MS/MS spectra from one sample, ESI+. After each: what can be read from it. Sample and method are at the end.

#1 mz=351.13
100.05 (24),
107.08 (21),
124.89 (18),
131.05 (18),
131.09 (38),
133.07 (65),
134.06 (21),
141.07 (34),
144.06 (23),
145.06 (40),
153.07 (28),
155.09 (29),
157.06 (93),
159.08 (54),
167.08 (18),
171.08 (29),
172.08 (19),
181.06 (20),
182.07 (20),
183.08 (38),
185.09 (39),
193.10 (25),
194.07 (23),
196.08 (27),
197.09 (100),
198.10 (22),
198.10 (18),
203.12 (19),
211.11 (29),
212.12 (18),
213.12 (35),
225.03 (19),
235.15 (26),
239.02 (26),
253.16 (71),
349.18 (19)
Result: Ion C18H23O5S+, likely [M+H]+ of C18H22O5S; structure open. Retention time: 256 s.
Structure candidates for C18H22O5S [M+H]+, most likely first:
  Estrone sulfate, CC12CCC3c4ccc(OS(=O)(=O)O)cc4CCC3C1CCC2=O, p=0.10
  something else, p=0.90

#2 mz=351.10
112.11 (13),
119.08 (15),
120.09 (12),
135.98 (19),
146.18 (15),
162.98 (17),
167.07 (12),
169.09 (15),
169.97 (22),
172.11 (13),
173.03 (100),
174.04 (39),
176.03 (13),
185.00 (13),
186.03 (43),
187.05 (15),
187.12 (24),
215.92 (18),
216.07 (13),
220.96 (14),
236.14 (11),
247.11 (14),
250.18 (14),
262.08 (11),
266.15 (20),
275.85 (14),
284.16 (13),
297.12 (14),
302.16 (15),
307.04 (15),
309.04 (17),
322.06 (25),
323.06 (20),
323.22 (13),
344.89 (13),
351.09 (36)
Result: Best ion formula, uncertain: C20H19N2S2+. Retention time: 275 s.

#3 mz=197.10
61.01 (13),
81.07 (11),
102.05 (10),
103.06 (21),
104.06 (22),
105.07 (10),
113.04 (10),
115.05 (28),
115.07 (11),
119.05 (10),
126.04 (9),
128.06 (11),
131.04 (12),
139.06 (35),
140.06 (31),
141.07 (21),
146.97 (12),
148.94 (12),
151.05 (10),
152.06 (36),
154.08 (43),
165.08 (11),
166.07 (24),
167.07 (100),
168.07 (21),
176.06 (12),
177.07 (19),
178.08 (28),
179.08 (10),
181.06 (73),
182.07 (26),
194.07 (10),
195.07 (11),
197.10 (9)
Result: Best ion formula, uncertain: C14H13O+. Retention time: 303 s.

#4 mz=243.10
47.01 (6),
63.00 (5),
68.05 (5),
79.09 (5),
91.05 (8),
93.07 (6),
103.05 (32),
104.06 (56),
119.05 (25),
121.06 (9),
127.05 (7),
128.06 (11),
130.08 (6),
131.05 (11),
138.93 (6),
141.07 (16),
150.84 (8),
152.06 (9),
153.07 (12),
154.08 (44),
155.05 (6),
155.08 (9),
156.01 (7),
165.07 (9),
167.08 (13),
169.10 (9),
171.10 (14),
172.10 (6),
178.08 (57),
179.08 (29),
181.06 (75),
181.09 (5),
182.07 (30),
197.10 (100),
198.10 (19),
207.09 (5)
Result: [M+H]+ of C15H14O3; best candidate, uncertain: Fenoprofen, CC(C(=O)O)c1cccc(Oc2ccccc2)c1. Likely class: Benzene and substituted derivatives. Retention time: 304 s.
Structure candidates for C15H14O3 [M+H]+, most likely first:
  Fenoprofen, CC(C(=O)O)c1cccc(Oc2ccccc2)c1, p=0.61
  something else, p=0.39

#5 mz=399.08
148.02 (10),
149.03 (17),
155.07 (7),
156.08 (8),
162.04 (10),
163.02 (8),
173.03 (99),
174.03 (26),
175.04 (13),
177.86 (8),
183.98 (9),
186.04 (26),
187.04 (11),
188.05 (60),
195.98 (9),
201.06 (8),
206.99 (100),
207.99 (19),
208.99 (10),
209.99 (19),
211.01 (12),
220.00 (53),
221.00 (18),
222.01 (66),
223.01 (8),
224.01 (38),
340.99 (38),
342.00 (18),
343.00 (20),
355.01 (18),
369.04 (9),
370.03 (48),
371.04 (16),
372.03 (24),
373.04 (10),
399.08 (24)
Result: Ion C21H20ClN2S2+, likely [M]+ of C21H20ClN2S2; structure open. Likely class: Benzothiazoles. Retention time: 308 s.

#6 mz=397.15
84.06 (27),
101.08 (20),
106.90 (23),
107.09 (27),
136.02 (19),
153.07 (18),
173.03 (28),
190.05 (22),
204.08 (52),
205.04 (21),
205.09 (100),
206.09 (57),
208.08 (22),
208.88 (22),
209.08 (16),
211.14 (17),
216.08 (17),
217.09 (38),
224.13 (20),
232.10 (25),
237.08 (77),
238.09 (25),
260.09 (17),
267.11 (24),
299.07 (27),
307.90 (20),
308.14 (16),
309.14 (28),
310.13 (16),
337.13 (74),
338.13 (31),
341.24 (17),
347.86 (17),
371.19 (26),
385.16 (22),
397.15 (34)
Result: Best ion formula, uncertain: C25H21N2O3+. Likely class: Quinolines and derivatives. Retention time: 335 s.

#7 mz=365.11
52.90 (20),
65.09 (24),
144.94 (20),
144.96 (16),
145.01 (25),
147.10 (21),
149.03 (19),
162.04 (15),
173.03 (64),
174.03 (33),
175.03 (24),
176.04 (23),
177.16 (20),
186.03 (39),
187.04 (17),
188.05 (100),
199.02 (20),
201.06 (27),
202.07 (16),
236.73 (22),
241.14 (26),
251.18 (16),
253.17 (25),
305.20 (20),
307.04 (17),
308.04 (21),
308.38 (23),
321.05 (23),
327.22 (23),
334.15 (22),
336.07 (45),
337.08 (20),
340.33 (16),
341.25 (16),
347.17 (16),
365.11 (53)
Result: Best ion formula, uncertain: C21H21N2S2+. Retention time: 366 s.

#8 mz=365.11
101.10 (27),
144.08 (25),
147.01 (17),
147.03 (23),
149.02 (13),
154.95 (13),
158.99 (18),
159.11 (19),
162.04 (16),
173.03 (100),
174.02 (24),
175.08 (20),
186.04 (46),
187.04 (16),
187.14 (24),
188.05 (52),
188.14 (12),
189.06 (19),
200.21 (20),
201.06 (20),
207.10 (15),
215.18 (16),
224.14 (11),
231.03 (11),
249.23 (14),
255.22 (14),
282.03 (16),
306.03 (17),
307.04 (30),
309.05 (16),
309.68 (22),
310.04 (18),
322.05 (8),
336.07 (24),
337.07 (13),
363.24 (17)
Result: Best ion formula, uncertain: C21H21N2S2+. Likely class: Benzothiazoles. Retention time: 428 s.

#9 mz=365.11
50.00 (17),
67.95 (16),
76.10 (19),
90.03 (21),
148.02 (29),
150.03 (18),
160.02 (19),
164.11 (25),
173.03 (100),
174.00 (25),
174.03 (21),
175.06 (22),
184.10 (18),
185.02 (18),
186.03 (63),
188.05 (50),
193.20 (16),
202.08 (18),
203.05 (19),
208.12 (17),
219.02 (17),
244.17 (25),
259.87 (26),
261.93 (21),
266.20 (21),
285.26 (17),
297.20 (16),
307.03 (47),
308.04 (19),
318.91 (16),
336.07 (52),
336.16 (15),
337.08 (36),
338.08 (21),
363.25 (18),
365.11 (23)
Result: Best ion formula, uncertain: C21H21N2S2+. Likely class: Benzothiazoles. Retention time: 474 s.

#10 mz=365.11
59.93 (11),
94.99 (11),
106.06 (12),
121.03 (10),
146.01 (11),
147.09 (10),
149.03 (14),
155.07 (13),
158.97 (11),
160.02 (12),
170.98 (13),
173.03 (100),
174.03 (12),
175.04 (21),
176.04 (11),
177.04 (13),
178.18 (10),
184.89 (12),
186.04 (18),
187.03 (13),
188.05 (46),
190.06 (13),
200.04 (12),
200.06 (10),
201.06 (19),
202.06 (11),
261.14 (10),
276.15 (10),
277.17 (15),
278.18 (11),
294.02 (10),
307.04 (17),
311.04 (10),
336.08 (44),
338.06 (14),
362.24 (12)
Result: Likely alazanine, CCN1C(=CC=Cc2sc3ccccc3[n+]2CC)Sc2ccccc21 (C21H21N2S2, [M]+). Likely class: Benzothiazoles. Retention time: 534 s.
Structure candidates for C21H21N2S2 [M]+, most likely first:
  alazanine, CCN1C(=CC=Cc2sc3ccccc3[n+]2CC)Sc2ccccc21, p=0.83
  something else, p=0.17

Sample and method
Mass spectrometer: maXis
This injection: run type: standard; extract: methanol; dose: 10 µM
Study: NIH Pharmacologically Active Library
